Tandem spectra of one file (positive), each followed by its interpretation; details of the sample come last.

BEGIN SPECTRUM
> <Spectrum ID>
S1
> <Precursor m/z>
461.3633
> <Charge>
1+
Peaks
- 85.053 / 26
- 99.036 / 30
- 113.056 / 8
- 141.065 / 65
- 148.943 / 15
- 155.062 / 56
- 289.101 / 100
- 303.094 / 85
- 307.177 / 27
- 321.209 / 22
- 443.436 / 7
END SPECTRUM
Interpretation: The ion is C29H49O4+. This scan alone may not settle the call. Some main peaks are unassigned, so the spectrum may be mixed. RT 2992 s.

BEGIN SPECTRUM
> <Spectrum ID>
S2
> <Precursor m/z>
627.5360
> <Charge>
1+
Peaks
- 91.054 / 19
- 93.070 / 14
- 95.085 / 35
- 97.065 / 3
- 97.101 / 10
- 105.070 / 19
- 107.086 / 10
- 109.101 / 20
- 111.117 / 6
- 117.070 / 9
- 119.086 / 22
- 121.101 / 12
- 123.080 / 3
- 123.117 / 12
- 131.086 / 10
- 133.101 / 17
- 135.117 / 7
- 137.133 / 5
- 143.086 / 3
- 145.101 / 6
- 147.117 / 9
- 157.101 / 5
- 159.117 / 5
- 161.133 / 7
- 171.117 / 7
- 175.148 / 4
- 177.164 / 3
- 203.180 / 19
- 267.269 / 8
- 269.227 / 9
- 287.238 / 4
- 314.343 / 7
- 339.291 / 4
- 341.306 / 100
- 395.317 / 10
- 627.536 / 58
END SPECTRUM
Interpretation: Ion formula probably C41H71O4+. RT 2992 s.

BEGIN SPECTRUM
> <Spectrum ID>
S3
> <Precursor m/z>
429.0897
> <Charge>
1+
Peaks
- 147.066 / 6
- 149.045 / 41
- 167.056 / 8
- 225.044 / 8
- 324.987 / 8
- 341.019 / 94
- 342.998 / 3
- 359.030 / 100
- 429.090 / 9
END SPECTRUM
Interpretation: Reads as siloxane background ion. RT 2998 s.

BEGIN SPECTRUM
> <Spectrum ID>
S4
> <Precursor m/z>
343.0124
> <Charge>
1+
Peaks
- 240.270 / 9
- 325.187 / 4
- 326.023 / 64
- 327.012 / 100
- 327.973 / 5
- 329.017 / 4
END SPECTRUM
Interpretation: Reads as inorganic or metal-containing ion. This scan alone may not settle the call. RT 3006 s.

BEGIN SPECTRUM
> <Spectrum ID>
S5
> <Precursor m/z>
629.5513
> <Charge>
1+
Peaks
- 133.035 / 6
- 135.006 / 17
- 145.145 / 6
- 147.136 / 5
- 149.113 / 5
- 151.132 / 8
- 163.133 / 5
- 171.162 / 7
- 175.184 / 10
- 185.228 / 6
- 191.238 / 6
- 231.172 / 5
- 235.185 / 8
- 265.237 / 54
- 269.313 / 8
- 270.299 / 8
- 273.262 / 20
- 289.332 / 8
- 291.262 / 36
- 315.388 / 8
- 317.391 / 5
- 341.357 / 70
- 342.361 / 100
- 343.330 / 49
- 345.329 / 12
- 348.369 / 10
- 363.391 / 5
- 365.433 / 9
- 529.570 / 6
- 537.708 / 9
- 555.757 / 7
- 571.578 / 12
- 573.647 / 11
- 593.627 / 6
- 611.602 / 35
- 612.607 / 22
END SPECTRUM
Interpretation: The ion is C41H73O4+. This scan alone may not settle the call. Some main peaks are unassigned, so the spectrum may be mixed. RT 3013 s.

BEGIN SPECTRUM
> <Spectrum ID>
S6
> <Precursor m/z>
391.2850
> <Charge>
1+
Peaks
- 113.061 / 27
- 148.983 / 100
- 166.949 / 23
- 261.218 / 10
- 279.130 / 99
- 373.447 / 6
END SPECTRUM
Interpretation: Ion formula probably C24H39O4+. This scan alone may not settle the call. Some main peaks are unassigned, so the spectrum may be mixed. RT 3018 s.

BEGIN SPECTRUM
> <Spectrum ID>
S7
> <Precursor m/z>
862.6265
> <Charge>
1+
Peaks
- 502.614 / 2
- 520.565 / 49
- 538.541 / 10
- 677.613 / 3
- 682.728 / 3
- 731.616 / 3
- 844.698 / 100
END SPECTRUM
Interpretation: Ion formula probably C46H88NO13+. This scan alone may not settle the call. Some main peaks are unassigned, so the spectrum may be mixed. RT 3019 s.

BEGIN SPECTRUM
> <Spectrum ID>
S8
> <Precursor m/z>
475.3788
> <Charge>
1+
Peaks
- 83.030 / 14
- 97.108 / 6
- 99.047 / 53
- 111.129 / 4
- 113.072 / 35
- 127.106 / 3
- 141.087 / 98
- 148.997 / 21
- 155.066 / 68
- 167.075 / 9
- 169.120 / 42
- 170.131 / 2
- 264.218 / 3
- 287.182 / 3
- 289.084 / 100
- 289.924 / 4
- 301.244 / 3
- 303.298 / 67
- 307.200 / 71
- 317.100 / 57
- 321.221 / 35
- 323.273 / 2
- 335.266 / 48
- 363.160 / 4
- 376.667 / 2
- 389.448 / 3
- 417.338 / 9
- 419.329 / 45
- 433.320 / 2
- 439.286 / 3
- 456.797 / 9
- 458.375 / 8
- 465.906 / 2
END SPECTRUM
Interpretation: The ion is C30H51O4+. This scan alone may not settle the call. Some main peaks are unassigned, so the spectrum may be mixed. RT 3022 s.

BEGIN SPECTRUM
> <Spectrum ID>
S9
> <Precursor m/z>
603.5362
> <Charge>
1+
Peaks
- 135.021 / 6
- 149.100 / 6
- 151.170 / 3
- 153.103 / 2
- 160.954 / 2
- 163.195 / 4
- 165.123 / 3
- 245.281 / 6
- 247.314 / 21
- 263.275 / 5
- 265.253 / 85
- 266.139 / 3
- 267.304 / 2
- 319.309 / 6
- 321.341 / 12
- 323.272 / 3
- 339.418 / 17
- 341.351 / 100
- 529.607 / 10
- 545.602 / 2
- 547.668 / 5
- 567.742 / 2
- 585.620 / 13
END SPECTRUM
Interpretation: Ion formula probably C39H71O4+. Some main peaks are unassigned, so the spectrum may be mixed. RT 3024 s.

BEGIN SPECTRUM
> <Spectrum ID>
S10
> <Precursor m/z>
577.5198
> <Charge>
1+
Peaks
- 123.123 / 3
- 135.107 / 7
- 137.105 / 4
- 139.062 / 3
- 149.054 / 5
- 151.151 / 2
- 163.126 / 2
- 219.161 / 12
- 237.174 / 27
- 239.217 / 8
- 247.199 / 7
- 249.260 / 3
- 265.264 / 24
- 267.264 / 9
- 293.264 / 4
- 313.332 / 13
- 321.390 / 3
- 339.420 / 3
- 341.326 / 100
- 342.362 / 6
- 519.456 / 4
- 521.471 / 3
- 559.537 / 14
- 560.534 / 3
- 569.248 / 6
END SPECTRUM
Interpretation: The ion is C37H69O4+. This scan alone may not settle the call. Some main peaks are unassigned, so the spectrum may be mixed. RT 3025 s.

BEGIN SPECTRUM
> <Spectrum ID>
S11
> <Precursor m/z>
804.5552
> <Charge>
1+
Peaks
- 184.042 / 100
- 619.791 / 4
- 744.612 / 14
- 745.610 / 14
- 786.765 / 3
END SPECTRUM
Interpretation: Ion formula probably C46H79NO8P+. Some main peaks are unassigned, so the spectrum may be mixed. RT 3030 s.

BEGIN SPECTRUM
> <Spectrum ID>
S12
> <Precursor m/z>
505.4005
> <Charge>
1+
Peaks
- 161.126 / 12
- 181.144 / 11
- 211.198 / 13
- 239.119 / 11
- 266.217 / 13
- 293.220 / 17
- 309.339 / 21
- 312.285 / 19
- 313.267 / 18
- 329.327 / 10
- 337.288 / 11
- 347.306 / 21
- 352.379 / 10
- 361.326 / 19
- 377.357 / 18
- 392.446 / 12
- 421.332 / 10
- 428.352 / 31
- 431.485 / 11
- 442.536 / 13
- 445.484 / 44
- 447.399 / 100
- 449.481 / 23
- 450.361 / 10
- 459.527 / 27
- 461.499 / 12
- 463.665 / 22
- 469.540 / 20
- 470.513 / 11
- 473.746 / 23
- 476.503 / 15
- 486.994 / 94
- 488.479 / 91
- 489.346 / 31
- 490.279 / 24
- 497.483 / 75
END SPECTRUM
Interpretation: Ion formula probably C30H53N2O4+. This scan alone may not settle the call. Some main peaks are unassigned, so the spectrum may be mixed. RT 3033 s.

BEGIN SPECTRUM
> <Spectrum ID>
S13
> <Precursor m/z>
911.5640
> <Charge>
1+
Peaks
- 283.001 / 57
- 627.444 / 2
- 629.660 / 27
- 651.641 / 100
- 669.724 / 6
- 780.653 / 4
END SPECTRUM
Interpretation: C47H85NaO13P+; most likely C47H85O13P as [M+Na]+. No structure assigned. This scan alone may not settle the call. RT 3046 s.

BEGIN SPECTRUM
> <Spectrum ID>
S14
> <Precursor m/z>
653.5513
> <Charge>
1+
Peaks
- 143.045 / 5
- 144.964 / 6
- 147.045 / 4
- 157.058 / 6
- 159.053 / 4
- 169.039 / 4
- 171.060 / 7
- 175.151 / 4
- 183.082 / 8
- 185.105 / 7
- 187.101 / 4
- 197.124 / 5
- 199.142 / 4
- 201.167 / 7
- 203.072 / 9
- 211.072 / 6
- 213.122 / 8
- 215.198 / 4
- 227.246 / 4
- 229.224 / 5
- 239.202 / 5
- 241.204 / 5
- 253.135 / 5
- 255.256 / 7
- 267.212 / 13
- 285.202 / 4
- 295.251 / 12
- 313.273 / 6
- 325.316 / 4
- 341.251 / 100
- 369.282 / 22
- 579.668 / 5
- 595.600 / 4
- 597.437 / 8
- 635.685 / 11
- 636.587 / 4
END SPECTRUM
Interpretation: The ion is C43H73O4+. This scan alone may not settle the call. RT 3058 s.

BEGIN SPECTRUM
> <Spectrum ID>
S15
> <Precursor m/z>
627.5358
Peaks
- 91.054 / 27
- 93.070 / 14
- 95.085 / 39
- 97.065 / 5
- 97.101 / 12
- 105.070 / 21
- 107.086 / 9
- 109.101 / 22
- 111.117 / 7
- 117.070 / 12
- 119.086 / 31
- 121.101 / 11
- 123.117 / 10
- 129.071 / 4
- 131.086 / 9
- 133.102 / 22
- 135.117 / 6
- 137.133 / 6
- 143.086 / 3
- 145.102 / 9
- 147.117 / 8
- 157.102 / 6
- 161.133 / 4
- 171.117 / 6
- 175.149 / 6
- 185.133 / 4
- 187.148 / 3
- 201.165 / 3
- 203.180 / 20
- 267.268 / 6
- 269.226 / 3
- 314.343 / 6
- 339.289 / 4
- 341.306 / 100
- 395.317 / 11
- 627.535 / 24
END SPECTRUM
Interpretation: Ion formula probably C41H71O4+. RT 3061 s.

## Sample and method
Source: Homo sapiens
Acquired on: LTQ Orbitrap Velos
This injection: treatment: icMERS-CoV infection; time: 48 h; method: lipidomics LC-MS/MS, positive mode, HSS T3, LTQ Orbitrap Velos; material: primary lung fibroblasts
Title: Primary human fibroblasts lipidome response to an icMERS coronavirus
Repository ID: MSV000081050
